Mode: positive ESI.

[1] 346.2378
346.2384 999 precursor
329.1749 318
311.1653 249
296.2010 238 C20H26NO+
293.1542 176
283.1696 270 C19H23O2+
269.1533 140
265.1595 144 C19H21O+
157.1012 165 C12H13+
140.1070 210 C8H14NO+
133.1013 287
123.0807 181 C8H11O+
119.0859 362 C9H11+
107.0860 199 C8H11+
105.0702 258 C8H9+
95.0861 268 C7H11+
93.0705 192 C7H9+
81.0706 613 C6H9+
Result: C21H32NO3+; most likely C21H31NO3 as [M+H]+. No structure assigned. Estimated probability 0.79. Eluted at 536 s.

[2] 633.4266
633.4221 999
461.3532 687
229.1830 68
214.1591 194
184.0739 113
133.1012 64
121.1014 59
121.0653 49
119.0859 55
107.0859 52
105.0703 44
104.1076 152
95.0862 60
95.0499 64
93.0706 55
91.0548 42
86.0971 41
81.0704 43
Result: Low-mass fragments fit 121.1014 C9H13+, 121.0653 C8H9O+, 119.0859 C9H11+, 107.0859 C8H11+, 105.0703 C8H9+, 104.1076 C5H14NO+, 95.0862 C7H11+, 95.0499 C6H7O+, 93.0706 C7H9+, 91.0548 C7H7+, 86.0971 C5H12N+, 81.0704 C6H9+. Often a marker: 104.1076 (choline); isomers are possible. Ranked ion formulas (unconfirmed): C39H57N2O5+, score 0.43. Eluted at 548 s.

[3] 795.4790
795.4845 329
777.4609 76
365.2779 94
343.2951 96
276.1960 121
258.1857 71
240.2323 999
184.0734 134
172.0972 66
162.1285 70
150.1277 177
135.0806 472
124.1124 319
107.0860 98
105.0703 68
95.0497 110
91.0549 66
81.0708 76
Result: Low-mass fragments fit 172.0972 C8H14NO3+, 162.1285 C11H16N+, 150.1277 C10H16N+, 135.0806 C9H11O+, 124.1124 C8H14N+, 107.0860 C8H11+, 105.0703 C8H9+, 95.0497 C6H7O+, 91.0549 C7H7+, 81.0708 C6H9+. Eluted at 513 s.

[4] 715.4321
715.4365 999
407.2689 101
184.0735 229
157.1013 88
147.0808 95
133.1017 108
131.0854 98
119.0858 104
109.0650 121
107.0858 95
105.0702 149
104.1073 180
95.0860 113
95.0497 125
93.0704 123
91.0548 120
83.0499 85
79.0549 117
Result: Low-mass fragments fit 157.1013 C12H13+, 119.0858 C9H11+, 109.0650 C7H9O+, 107.0858 C8H11+, 105.0702 C8H9+, 104.1073 C5H14NO+, 95.0860 C7H11+, 95.0497 C6H7O+, 93.0704 C7H9+, 91.0548 C7H7+, 83.0499 C5H7O+, 79.0549 C6H7+. Often a marker: 104.1073 (choline), 91.0548 (benzyl or tropylium); isomers are possible. Ranked ion formulas (unconfirmed): C43H59N2O7+, score 0.18. Eluted at 557 s.

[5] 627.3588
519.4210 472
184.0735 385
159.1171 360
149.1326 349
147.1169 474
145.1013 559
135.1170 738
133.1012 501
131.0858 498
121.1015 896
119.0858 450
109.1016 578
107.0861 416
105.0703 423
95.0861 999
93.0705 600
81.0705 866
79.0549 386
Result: Low-mass fragments fit 159.1171 C12H15+, 149.1326 C11H17+, 147.1169 C11H15+, 135.1170 C10H15+, 131.0858 C10H11+, 121.1015 C9H13+, 119.0858 C9H11+, 109.1016 C8H13+, 107.0861 C8H11+, 105.0703 C8H9+, 95.0861 C7H11+, 93.0705 C7H9+, 81.0705 C6H9+, 79.0549 C6H7+. Eluted at 578 s.

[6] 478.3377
478.3352 162 precursor
182.1543 53 C11H20NO+
176.0919 999 C7H14NO4+
158.0814 116 C7H12NO3+
140.0707 38
119.0858 31
112.0760 35
110.0605 83 C6H8NO+
107.0859 32
98.0605 64 C5H8NO+
95.0861 31
95.0496 32
93.0705 30
86.0607 226 C4H8NO+
85.0291 33
81.0705 30
Result: Best ion formula, uncertain: C24H48NO8+. Estimated probability 0.65. Eluted at 573 s.

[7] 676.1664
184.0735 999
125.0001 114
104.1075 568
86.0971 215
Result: Low-mass fragments fit 104.1075 C5H14NO+, 86.0971 C5H12N+. Often a marker: 104.1075 (choline); isomers are possible. Eluted at 581 s.

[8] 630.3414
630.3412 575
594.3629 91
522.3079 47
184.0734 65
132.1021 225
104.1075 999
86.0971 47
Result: Low-mass fragments fit 132.1021 C6H14NO2+, 104.1075 C5H14NO+. Often a marker: 104.1075 (choline); isomers are possible. Eluted at 517 s.

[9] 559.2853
201.0344 430
159.1169 241 C12H15+
149.0963 200 C10H13O+
145.1012 273
143.0857 206 C11H11+
139.0155 999 C3H8O4P+
131.0856 211 C10H11+
121.1017 302 C9H13+
119.0859 212 C9H11+
107.0860 219 C8H11+
105.0706 305 C8H9+
102.0555 553
95.0862 271 C7H11+
95.0495 229 C6H7O+
93.0705 419 C7H9+
91.0548 300 C7H7+
81.0707 348 C6H9+
79.0549 272 C6H7+
Result: Best ion formula, uncertain: C28H48O7PS+. This scan alone may not settle the call. Estimated probability 0.83. Eluted at 583 s.

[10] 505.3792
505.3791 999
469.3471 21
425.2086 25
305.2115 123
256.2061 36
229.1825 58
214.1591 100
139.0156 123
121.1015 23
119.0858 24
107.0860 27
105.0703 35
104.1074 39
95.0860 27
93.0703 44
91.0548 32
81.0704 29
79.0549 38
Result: Low-mass fragments fit 121.1015 C9H13+, 119.0858 C9H11+, 107.0860 C8H11+, 105.0703 C8H9+, 104.1074 C5H14NO+, 95.0860 C7H11+, 93.0703 C7H9+, 91.0548 C7H7+, 81.0704 C6H9+, 79.0549 C6H7+. Often a marker: 104.1074 (choline), 91.0548 (benzyl or tropylium); isomers are possible. Eluted at 529 s.

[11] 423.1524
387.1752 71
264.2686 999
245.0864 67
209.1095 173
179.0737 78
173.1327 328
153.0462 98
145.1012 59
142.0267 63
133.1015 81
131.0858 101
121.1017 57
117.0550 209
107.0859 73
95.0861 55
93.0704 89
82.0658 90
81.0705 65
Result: Low-mass fragments fit 173.1327 C13H17+, 131.0858 C10H11+, 121.1017 C9H13+, 117.0550 C5H9O3+, 107.0859 C8H11+, 95.0861 C7H11+, 93.0704 C7H9+, 82.0658 C5H8N+, 81.0705 C6H9+. Eluted at 539 s.

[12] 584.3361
584.3314 94 precursor
566.3251 70 C30H49NO7P+
184.0734 999 C5H15NO4P+
133.1013 30
125.0001 90 C2H6O4P+
121.1016 33
119.0858 35
109.0654 34
107.0860 37
105.0703 40 C8H9+
104.1074 593 C5H14NO+
95.0859 36
95.0493 33
93.0705 60 C7H9+
91.0548 34
86.0970 236 C5H12N+
81.0704 49 C6H9+
Result: Best ion formula, uncertain: C30H51NO8P+. Class: Glycerophospholipids. Estimated probability 0.86. Eluted at 570 s.

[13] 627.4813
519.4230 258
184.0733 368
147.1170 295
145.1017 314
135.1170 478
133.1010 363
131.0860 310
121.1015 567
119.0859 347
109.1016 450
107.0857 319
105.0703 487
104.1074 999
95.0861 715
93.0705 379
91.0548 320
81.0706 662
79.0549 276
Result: Low-mass fragments fit 147.1170 C11H15+, 135.1170 C10H15+, 131.0860 C10H11+, 121.1015 C9H13+, 119.0859 C9H11+, 109.1016 C8H13+, 107.0857 C8H11+, 105.0703 C8H9+, 104.1074 C5H14NO+, 95.0861 C7H11+, 93.0705 C7H9+, 91.0548 C7H7+, 81.0706 C6H9+, 79.0549 C6H7+. Often a marker: 104.1074 (choline), 91.0548 (benzyl or tropylium); isomers are possible. Eluted at 582 s.

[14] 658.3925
496.3404 340 C24H51NO7P+
478.3307 63 C24H49NO6P+
299.2581 93 C18H35O3+
184.0735 999 C5H15NO4P+
149.0965 54 C10H13O+
133.1019 54
125.0001 67 C2H6O4P+
119.0860 55 C9H11+
109.1016 58 C8H13+
105.0703 71 C8H9+
104.1074 838 C5H14NO+
95.0860 77 C7H11+
95.0494 54 C6H7O+
93.0704 56 C7H9+
91.0547 67 C7H7+
86.0970 169 C5H12N+
81.0705 66 C6H9+
79.0548 56 C6H7+
Result: C30H61NO12P+; most likely C30H61NO12P as [M]+. No structure assigned. Estimated probability 0.75. Eluted at 585 s.
Candidates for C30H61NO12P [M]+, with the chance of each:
  CCCCCCCCCCCCCCCC(=O)OC(COC1OC(CO)C(O)C(O)C1O)COP(=O)(O)OCC[N+](C)(C)C (37%)
  something else (63%)

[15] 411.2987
368.2560 186
270.2793 999 C17H36NO+
147.0805 53 C10H11O+
145.1012 55
142.0266 122 C2H9NO4P+
133.1016 51
131.0856 58 C10H11+
119.0860 74 C9H11+
109.1015 60 C8H13+
107.0861 64 C8H11+
105.0703 79 C8H9+
95.0860 57 C7H11+
95.0494 61 C6H7O+
93.0706 56 C7H9+
91.0548 78 C7H7+
85.1018 305 C6H13+
81.0705 68 C6H9+
79.0551 60 C6H7+
Result: C19H44N2O5P+; most likely C19H43N2O5P as [M+H]+. No structure assigned. Estimated probability 0.83. Eluted at 550 s.
Candidates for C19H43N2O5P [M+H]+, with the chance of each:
  CCCCCCCCCCCCCCOCC(N)COP(=O)(O)OCCN (in silico) (16%)
  something else (84%)

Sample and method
Source given for the study: environmental samples
MS platform: Q Exactive
Preparation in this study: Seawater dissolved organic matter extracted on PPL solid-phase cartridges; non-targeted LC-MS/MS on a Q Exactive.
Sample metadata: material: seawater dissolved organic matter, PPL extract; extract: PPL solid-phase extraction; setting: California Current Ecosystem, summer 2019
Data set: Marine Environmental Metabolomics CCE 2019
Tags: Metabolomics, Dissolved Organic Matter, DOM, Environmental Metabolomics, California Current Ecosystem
